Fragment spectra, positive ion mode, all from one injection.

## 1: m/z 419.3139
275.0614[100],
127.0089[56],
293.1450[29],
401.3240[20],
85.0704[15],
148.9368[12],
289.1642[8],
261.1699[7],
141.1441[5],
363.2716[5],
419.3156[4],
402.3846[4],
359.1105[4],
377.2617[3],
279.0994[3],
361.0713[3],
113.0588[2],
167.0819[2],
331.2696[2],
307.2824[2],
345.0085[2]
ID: Ion formula C26H43O4+; adduct and structure open. A better scan would help confirm this. Much of the strong signal is not assigned to this ion. RT 4710 s.

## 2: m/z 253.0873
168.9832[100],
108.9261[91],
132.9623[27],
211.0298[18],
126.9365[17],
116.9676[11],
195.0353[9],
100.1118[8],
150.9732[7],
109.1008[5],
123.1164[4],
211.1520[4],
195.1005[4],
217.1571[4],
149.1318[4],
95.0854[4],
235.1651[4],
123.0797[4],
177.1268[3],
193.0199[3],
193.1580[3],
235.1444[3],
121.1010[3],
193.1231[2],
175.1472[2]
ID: Low-mass fragments fit 109.1008 C8H13+. RT 4651 s.

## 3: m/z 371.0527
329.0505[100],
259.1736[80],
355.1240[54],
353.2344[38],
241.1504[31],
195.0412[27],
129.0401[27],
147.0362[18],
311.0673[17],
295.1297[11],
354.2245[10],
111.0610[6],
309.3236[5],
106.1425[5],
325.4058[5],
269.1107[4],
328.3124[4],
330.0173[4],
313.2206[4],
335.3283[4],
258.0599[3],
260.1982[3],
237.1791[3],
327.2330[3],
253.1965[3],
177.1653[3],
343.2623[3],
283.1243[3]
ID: Likely metal adduct ion. A better scan would help confirm this. Confidence 0.76. RT 4678 s.

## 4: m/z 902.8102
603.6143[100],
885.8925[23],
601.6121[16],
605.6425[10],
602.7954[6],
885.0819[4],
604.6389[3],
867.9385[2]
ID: Ion formula probably C57H108NO6+. RT 4654 s.

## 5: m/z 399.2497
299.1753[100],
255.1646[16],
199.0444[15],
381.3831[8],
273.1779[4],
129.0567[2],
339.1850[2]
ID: [M+H]+ of C18H39O7P, probably Tri(butoxyethyl)phosphate, CCCCOCCOP(=O)(OCCOCCCC)OCCOCCCC. Class: Organic phosphoric acids and derivatives. A better scan would help confirm this. Confidence 0.74. RT 4680 s.
Possible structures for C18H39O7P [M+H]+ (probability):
  Tri(butoxyethyl)phosphate, CCCCOCCOP(=O)(OCCOCCCC)OCCOCCCC 74%
  none of these 26%
Assigned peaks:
  299.1753: C16H28O3P+ (C2H12O4 lost)

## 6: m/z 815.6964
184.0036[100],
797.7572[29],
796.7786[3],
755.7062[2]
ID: Ion formula probably C47H96N2O6P+. A better scan would help confirm this. RT 4708 s.

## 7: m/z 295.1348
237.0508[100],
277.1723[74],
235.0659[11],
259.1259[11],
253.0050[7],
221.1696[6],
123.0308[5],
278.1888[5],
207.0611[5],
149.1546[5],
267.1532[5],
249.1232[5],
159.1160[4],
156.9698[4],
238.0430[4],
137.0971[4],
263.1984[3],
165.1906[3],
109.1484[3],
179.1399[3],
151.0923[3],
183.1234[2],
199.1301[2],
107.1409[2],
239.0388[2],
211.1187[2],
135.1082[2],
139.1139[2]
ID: Likely siloxane background ion. A better scan would help confirm this. Confidence 0.92. RT 4712 s.

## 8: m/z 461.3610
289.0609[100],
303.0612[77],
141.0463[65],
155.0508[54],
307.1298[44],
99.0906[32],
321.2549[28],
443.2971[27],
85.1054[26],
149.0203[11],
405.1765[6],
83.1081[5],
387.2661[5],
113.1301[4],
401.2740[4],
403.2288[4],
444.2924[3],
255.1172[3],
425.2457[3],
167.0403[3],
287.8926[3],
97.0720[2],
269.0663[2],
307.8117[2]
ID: Ion formula probably C29H49O4+. A better scan would help confirm this. Much of the strong signal is not assigned to this ion. RT 4706 s.

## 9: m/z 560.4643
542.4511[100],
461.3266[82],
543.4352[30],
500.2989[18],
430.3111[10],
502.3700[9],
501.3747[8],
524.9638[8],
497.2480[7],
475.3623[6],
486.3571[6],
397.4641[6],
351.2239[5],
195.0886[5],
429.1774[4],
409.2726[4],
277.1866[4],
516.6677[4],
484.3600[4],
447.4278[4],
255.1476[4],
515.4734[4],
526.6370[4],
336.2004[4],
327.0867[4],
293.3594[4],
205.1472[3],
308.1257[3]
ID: Ion formula probably C35H62NO4+. A better scan would help confirm this. RT 4700 s.

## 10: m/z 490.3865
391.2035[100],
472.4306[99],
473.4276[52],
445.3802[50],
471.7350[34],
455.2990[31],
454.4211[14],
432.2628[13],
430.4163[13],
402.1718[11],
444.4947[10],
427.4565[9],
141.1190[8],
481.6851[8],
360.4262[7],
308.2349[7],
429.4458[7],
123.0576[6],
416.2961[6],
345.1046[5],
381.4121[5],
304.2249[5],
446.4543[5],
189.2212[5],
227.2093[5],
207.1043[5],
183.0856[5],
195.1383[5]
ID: Ion formula probably C30H52NO4+. Much of the strong signal is not assigned to this ion. RT 4668 s.

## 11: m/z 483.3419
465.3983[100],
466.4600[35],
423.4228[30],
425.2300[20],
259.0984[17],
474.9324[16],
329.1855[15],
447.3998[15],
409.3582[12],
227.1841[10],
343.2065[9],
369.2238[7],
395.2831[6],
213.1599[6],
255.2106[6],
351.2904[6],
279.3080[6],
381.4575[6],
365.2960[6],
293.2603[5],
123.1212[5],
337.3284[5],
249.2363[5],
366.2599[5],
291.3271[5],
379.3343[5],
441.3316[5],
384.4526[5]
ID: Ion formula probably C29H48NaO4+. This ion alone may not settle the call. RT 4663 s.

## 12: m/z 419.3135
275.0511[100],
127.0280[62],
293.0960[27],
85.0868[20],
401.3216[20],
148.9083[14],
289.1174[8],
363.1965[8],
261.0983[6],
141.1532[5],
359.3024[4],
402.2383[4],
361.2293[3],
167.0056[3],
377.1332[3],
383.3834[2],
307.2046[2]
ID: Ion formula C26H43O4+; adduct and structure open. A better scan would help confirm this. Much of the strong signal is not assigned to this ion. RT 4648 s.

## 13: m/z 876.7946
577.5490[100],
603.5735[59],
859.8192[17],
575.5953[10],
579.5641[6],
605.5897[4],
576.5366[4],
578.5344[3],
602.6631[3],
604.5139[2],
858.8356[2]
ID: Ion formula probably C55H106NO6+. A better scan would help confirm this. Much of the strong signal is not assigned to this ion. RT 4670 s.

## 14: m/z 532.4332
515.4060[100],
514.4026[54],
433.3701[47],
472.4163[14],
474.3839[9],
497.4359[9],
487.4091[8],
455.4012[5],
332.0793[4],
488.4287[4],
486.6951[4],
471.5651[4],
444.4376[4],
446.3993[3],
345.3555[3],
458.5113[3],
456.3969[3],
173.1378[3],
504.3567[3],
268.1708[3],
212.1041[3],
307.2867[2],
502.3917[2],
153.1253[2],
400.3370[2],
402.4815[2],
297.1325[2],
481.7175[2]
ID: Ion formula probably C33H58NO4+. Confidence 0.68. RT 4669 s.
Assigned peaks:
  433.3701: C31H47N+•
  514.4026: C33H54O4+•
  515.4060: C33H55O4+ (NH3 lost)

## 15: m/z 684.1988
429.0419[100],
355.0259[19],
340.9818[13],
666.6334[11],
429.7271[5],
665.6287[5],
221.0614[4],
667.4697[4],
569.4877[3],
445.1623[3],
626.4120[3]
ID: Likely siloxane background ion. A better scan would help confirm this. Confidence 0.93. RT 4656 s.

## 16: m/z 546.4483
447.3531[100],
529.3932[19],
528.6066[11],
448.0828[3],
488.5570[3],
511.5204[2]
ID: Ion formula probably C34H60NO4+. A better scan would help confirm this. RT 4667 s.

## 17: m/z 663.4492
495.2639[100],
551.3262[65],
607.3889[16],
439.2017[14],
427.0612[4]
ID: [M+H]+ of C42H63O4P, probably Tris(2,4-di-tert-butylphenyl)phosphate, CC(C)(C)c1ccc(OP(=O)(Oc2ccc(C(C)(C)C)cc2C(C)(C)C)Oc2ccc(C(C)(C)C)cc2C(C)(C)C)c(C(C)(C)C)c1. Class: Organic phosphoric acids and derivatives. Confidence 0.80. RT 4696 s.
Possible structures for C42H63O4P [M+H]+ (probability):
  Tris(2,4-di-tert-butylphenyl)phosphate, CC(C)(C)c1ccc(OP(=O)(Oc2ccc(C(C)(C)C)cc2C(C)(C)C)Oc2ccc(C(C)(C)C)cc2C(C)(C)C)c(C(C)(C)C)c1 80%
  tris(3,5-ditert-butylphenyl) phosphate, CC(C)(C)c1cc(OP(=O)(Oc2cc(C(C)(C)C)cc(C(C)(C)C)c2)Oc2cc(C(C)(C)C)cc(C(C)(C)C)c2)cc(C(C)(C)C)c1 4%
  none of these 16%
Assigned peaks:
  439.2017: C26H32O4P+
  495.2639: C30H40O4P+ (C12H24 lost)
  551.3262: C34H48O4P+ (C8H16 lost)
  607.3889: C38H56O4P+ (C4H8 lost)

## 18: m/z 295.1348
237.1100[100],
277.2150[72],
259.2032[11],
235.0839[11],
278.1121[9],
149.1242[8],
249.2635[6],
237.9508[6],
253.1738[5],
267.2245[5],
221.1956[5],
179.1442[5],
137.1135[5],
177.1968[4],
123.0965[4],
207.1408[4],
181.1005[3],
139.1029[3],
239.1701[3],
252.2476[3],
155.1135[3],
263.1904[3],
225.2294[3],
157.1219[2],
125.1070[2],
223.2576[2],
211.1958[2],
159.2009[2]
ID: Likely siloxane background ion. A better scan would help confirm this. Confidence 0.93. RT 4650 s.

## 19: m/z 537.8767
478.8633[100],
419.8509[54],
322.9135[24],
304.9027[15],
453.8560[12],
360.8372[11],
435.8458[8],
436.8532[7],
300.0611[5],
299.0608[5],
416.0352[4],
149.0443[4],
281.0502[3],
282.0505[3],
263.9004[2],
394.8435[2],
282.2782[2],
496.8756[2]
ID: Likely inorganic or metal-containing ion. Confidence 0.80. RT 4694 s.

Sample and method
Sample origin: Mus musculus
Acquired on: LTQ Orbitrap Velos Pro
Material: lung
Time: 2 days
Method: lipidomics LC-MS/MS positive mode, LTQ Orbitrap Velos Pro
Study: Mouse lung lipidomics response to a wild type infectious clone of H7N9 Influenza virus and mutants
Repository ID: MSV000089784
